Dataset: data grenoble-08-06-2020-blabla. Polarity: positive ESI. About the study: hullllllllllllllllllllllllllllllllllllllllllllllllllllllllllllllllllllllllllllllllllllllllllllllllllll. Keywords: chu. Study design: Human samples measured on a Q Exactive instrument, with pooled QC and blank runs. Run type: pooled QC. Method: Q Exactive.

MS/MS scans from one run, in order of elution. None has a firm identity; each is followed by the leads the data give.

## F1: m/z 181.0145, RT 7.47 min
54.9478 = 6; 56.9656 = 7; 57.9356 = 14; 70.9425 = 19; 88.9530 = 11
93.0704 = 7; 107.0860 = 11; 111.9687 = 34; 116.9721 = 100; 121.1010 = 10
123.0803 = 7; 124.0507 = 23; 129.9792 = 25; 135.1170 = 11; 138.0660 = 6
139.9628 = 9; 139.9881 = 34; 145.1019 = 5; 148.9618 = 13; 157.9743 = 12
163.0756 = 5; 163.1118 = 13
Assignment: Reads as inorganic or metal-containing ion.

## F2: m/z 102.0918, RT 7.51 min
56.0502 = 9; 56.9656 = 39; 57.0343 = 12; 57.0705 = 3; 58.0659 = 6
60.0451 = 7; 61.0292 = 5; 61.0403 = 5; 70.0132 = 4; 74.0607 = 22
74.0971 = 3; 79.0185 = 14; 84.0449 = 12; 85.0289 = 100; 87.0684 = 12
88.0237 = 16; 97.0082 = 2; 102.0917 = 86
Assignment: Ion formula probably C5H12NO+. Much of the strong signal is not assigned to this ion.

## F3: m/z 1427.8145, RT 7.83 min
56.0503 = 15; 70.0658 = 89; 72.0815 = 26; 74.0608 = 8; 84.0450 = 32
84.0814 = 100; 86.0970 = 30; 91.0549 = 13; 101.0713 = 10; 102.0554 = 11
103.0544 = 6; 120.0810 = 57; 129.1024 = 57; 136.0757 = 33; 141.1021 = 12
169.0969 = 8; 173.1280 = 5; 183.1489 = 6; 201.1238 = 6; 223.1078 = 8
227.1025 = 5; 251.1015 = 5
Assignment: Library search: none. No formula scored well.

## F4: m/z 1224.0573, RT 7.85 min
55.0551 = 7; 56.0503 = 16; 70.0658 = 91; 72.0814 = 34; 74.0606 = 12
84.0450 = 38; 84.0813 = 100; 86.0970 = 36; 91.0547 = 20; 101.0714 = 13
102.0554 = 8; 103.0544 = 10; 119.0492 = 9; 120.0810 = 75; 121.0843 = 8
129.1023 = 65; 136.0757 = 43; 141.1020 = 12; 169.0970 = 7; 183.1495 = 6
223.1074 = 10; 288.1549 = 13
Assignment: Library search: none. No formula scored well.

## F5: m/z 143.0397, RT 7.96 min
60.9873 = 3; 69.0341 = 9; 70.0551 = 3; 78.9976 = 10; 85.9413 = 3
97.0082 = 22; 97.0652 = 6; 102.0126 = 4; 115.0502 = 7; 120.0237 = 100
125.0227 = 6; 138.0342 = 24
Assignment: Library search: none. No formula scored well.

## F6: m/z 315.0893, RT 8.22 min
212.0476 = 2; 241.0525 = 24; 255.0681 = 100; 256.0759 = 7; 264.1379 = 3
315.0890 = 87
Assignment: Ion formula probably C17H16ClN2O2+.

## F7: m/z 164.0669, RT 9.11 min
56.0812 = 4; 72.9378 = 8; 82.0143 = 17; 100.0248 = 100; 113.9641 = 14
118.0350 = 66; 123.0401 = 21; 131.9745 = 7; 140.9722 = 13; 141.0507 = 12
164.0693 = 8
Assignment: Probably not a sample metabolite as such: magnesium adduct ion, MgC6H10N3O+.

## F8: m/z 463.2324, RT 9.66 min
69.0705 = 3; 85.0290 = 8 = C4H5O2+; 95.0133 = 6 = C5H3O2+; 113.0233 = 3; 131.0492 = 4 = C9H7O+
141.0183 = 11 = C6H5O4+; 149.0596 = 18 = C9H9O2+; 163.0750 = 11 = C10H11O2+; 165.0907 = 7 = C10H13O2+; 175.0751 = 6 = C11H11O2+
179.1059 = 3; 191.1065 = 78 = C12H15O2+; 203.1064 = 4 = C13H15O2+; 205.1219 = 39; 217.1223 = 29 = C14H17O2+
231.1380 = 6 = C15H19O2+; 245.1531 = 8; 285.1844 = 4; 287.2001 = 100; 367.1382 = 6
445.2208 = 4; 463.2313 = 38 = C25H35O8+ (precursor)
Assignment: The ion is C25H35O8+.

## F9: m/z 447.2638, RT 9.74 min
91.0547 = 14 = C7H7+; 103.0546 = 6 = C8H7+; 105.0701 = 6 = C8H9+; 117.0700 = 11 = C9H9+; 120.0809 = 100 = C8H10N+
123.0807 = 2; 129.0699 = 3; 131.0856 = 7 = C10H11+; 132.0807 = 3; 135.0804 = 7 = C9H11O+
172.1117 = 3; 250.1587 = 8; 310.1799 = 2; 429.2531 = 37; 447.2635 = 43 = C28H35N2O3+ (precursor)
Assignment: [M+H]+ of C28H34N2O3; best candidate, uncertain: Cc1cccc(C)c1OCC(=O)NC(Cc1ccccc1)C(O)CC(N)Cc1ccccc1.
Candidates for C28H34N2O3 [M+H]+, with the chance of each: Cc1cccc(C)c1OCC(=O)NC(Cc1ccccc1)C(O)CC(N)Cc1ccccc1, p=68%; Cc1cccc(C)c1OCC(=O)NC(Cc1ccccc1)CC(O)C(N)Cc1ccccc1, p=8%; not listed, p=24%

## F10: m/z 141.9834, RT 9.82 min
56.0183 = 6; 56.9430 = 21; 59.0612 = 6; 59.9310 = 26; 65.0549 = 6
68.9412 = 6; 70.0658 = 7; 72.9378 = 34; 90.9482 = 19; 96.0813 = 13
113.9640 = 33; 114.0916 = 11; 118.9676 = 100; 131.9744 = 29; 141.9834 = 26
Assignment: Probably not a sample metabolite as such: chromium adduct ion, CrC2H6N2O2+.

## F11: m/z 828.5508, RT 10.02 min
56.0502 = 1 = C3H6N+; 57.0706 = 4 = C4H9+; 67.0550 = 4 = C5H7+; 71.0737 = 5; 71.0862 = 3 = C5H11+
79.0549 = 4 = C6H7+; 81.0703 = 3 = C6H9+; 85.1019 = 2 = C6H13+; 86.0970 = 25 = C5H12N+; 91.0547 = 5 = C7H7+
93.0702 = 2 = C7H9+; 95.0858 = 3 = C7H11+; 105.0702 = 2 = C8H9+; 117.0700 = 1 = C9H9+; 119.0856 = 2 = C9H11+
124.9998 = 3; 131.0854 = 2 = C10H11+; 146.9815 = 23 = C2H5NaO4P+; 184.0732 = 9; 645.4839 = 3 = C34H71NaO7P+
769.4714 = 1; 828.5497 = 100 = C46H80NNaO8P+ (precursor)
Assignment: C46H80NNaO8P+; most likely C46H80NO8P as [M+Na]+. No structure assigned.

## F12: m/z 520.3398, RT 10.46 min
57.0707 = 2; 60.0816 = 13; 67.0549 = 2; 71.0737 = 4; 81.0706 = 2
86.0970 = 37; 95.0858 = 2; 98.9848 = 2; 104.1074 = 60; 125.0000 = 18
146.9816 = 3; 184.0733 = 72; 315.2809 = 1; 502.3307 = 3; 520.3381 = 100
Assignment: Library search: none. No formula scored well.

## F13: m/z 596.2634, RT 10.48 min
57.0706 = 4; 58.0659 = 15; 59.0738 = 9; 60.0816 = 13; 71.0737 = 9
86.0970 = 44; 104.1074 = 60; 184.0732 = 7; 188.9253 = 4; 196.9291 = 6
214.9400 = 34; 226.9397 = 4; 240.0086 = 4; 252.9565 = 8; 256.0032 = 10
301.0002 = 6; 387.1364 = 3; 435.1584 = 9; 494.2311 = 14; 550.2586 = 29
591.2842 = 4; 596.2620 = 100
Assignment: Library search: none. No formula scored well. Precursor loses CH2O2 to 550.2586.

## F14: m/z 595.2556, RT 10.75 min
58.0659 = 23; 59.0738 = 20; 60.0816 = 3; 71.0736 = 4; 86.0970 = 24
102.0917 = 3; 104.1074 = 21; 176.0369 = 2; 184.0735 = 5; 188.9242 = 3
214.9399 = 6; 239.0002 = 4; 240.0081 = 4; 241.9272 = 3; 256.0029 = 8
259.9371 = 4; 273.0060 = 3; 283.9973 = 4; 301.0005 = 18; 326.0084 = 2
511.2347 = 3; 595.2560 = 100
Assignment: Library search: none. No formula scored well.

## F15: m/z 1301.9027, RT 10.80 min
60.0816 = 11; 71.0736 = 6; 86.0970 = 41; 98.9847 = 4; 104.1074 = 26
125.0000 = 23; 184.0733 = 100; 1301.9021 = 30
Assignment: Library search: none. No formula scored well.
